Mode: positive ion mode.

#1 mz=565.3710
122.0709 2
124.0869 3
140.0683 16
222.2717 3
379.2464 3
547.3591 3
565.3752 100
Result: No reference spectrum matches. No confident formula. Fragments with one fitting formula: 124.0869 C6H10N3+, 122.0709 C6H8N3+. Observed at 4.0 min.

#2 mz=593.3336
122.0711 22 C6H8N3+
123.0792 8
124.0870 7 C6H10N3+
285.1602 8 C17H21N2O2+
343.1658 45 C19H23N2O4+
344.1729 100 C19H24N2O4+•
345.1747 16
468.2469 13
469.2559 8
593.3334 26 C33H45N4O6+ precursor
Result: Tentatively Urobilinogen, CCC1=C(C)C(Cc2[nH]c(Cc3[nH]c(CC4NC(=O)C(C)=C4CC)c(C)c3CCC(=O)O)c(CCC(=O)O)c2C)NC1=O (C33H44N4O6, [M+H]+). Observed at 4.0 min.
Chance of each structure for C33H44N4O6 [M+H]+: Urobilinogen, CCC1=C(C)C(Cc2[nH]c(Cc3[nH]c(CC4NC(=O)C(C)=C4CC)c(C)c3CCC(=O)O)c(CCC(=O)O)c2C)NC1=O: 65%; not listed: 35%

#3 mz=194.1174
58.0656 15 C3H8N+
107.0490 3 C7H7O+ (C4H9NO lost)
111.9682 3
112.9667 3
135.0440 49 C8H7O2+ (C3H9N lost)
136.0474 3
194.1174 100 C11H16NO2+ precursor
Result: Tentatively (4-carboxyphenyl)methyl-trimethylazanium, C[N+](C)(C)Cc1ccc(C(=O)O)cc1 (C11H16NO2, [M]+). Observed at 3.9 min.
Chance of each structure for C11H16NO2 [M]+: (4-carboxyphenyl)methyl-trimethylazanium, C[N+](C)(C)Cc1ccc(C(=O)O)cc1: 57%; (3-carboxyphenyl)methyl-trimethylazanium, C[N+](C)(C)Cc1cccc(C(=O)O)c1: 6%; not listed: 37%

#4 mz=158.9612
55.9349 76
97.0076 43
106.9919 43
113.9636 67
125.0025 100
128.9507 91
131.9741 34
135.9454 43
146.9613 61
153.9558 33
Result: Likely inorganic or metal-containing ion. Observed at 4.0 min.

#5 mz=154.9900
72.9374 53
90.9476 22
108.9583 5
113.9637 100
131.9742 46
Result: Likely inorganic or metal-containing ion. Observed at 3.8 min.

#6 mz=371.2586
95.0857 29 C7H11+
107.0855 25 C8H11+
145.1013 23 C11H13+
159.1170 24 C12H15+
197.1325 21 C15H17+
211.1479 55 C16H19+
271.2057 22 C19H27O+
317.2080 26
353.2480 100 C24H33O2+ (H2O lost)
371.2598 90 C24H35O3+ precursor
Result: C24H35O3+; most likely C24H38O5 as [M+H-2H2O]+. No structure assigned. Class: Steroids and steroid derivatives. Observed at 3.8 min.
Chance of each structure for C24H38O5 [M+H-2H2O]+: CC(CCC(=O)O)C1CCC2C3C(=CC(O)C12C)C1(C)CCC(O)CC1CC3O: 17%; not listed: 83%

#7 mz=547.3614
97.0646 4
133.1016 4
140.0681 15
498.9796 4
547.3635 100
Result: Best ion formula, uncertain: C30H52NaO7+. This scan alone may not settle the call. Observed at 3.9 min.

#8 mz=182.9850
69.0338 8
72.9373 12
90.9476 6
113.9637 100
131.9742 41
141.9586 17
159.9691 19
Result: Likely inorganic or metal-containing ion. Observed at 3.9 min.

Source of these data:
Source: Mus musculus
Mass spectrometer: Q Exactive
Preparation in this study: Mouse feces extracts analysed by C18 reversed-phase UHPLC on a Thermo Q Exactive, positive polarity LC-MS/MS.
Medium: high-fat diet
Genotype: wild type
Material: feces
Data set: SEED - Fpr1
